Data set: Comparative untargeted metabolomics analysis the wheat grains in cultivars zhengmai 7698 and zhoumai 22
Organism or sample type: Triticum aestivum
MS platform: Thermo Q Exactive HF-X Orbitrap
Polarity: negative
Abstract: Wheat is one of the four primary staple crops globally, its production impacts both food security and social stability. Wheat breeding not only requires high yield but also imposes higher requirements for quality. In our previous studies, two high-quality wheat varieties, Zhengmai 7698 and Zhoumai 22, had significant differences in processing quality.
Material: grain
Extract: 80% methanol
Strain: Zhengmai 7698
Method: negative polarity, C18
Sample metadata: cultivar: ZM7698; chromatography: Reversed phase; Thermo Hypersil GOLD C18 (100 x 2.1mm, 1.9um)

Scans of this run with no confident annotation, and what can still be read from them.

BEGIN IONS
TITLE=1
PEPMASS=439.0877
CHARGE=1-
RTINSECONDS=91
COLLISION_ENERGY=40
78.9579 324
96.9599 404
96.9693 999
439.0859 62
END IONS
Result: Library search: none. Formula candidates: C11H25N2O12P2- 0.32.

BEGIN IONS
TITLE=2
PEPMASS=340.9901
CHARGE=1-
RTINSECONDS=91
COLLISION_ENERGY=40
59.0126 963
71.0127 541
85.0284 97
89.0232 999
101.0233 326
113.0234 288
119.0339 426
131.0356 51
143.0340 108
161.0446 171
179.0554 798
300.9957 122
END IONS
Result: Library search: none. Formula: undetermined. The spectrum may be mixed.

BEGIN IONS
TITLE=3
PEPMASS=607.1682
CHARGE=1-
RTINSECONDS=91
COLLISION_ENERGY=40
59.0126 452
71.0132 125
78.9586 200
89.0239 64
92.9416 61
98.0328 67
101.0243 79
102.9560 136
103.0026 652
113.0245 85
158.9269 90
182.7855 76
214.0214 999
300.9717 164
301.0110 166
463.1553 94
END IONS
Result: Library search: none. Formula: undetermined.

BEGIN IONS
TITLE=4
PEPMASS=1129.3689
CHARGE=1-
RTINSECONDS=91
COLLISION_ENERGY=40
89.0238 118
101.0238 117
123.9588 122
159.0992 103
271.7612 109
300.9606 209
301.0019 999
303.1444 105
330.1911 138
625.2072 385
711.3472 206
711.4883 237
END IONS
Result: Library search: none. Formula: undetermined.

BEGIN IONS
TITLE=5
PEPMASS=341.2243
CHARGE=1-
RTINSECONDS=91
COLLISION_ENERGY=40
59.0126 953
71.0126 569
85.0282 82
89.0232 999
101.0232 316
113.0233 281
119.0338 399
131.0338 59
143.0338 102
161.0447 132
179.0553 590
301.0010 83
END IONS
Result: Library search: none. Formula: undetermined. The spectrum may be mixed.

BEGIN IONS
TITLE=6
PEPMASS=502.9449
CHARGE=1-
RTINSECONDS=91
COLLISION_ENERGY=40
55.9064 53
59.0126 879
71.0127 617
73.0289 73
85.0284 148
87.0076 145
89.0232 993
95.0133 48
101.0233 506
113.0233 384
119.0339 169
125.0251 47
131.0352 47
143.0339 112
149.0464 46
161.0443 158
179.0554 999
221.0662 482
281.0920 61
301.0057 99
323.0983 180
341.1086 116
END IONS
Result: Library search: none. Formula: undetermined. The spectrum may be mixed.

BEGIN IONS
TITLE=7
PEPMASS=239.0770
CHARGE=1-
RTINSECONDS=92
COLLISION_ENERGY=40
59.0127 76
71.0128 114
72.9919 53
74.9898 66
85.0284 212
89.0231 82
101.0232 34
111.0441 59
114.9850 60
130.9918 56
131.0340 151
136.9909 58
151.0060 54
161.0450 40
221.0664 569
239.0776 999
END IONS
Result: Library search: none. Formula: undetermined. Precursor loses C6H12O6 to 59.0127.

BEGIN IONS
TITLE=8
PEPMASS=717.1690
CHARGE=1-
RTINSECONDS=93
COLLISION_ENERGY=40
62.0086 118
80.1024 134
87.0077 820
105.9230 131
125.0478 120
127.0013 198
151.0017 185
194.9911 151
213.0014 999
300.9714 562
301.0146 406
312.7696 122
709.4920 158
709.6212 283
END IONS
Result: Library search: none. Formula candidates: C41H28F3N2O5S- 0.16.

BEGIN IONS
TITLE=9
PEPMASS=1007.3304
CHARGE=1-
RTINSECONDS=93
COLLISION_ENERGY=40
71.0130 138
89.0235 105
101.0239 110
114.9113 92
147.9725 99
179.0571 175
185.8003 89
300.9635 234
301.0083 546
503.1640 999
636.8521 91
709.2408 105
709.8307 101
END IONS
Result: The ion at 503.1640 would be the monomer if this is a proton-bound dimer. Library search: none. Formula: undetermined.

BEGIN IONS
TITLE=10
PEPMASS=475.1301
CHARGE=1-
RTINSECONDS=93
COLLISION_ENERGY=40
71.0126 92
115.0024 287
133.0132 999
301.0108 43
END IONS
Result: Ion formula probably C16H27O16-. Estimated probability 0.51.
Peaks: 71.0126 = C3H3O2- | 115.0024 = C4H3O4- | 133.0132 = C4H5O5-

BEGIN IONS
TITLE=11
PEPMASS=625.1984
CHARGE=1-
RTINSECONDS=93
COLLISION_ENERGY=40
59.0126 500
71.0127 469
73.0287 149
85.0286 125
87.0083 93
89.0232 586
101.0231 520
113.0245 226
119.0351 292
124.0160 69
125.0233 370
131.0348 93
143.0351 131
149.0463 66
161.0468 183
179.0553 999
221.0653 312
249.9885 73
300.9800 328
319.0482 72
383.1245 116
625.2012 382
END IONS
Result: [M-H]- of C25H38O18; a weak lead is COc1ccc(OC2OC(COC3OC(COC4OC(CO)C(O)C(O)C4O)C(O)C(O)C3O)C(O)C(O)C2O)cc1O or something close to it. Estimated probability 0.51.
Peaks: 59.0126 = C2H3O2- | 71.0127 = C3H3O2- | 73.0287 = C3H5O2- | 85.0286 = C4H5O2- | 87.0083 = C3H3O3- | 89.0232 = C3H5O3- | 101.0231 = C4H5O3- | 113.0245 = C5H5O3- | 119.0351 = C4H7O4- | 125.0233 = C6H5O3- | 131.0348 = C5H7O4- | 179.0553 = C6H11O6- | 221.0653 = C8H13O7- | 319.0482 = C8H15O13- | 625.2012 = C25H37O18- (precursor)

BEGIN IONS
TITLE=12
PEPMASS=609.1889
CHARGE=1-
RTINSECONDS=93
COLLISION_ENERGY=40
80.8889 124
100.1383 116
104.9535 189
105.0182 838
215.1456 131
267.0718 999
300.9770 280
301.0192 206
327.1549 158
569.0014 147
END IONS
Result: Ion formula probably C21H37O20-. This ion alone may not settle the call.

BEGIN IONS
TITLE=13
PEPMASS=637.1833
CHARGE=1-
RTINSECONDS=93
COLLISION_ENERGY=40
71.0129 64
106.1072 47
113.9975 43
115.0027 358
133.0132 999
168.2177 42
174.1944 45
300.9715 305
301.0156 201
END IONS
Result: Ion formula probably C22H37O21-. This ion alone may not settle the call. Estimated probability 0.84.
Peaks: 71.0129 = C3H3O2- | 115.0027 = C4H3O4- | 133.0132 = C4H5O5-

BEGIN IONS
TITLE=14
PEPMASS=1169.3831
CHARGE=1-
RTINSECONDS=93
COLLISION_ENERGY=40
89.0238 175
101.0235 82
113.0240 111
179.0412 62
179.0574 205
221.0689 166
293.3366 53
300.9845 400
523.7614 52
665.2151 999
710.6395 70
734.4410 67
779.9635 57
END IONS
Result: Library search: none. Formula: undetermined.

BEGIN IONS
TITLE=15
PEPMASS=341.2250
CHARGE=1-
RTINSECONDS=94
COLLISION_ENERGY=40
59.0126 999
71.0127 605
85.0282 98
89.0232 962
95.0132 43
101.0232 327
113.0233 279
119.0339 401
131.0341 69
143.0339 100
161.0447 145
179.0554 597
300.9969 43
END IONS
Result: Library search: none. Formula: undetermined. The spectrum may be mixed.
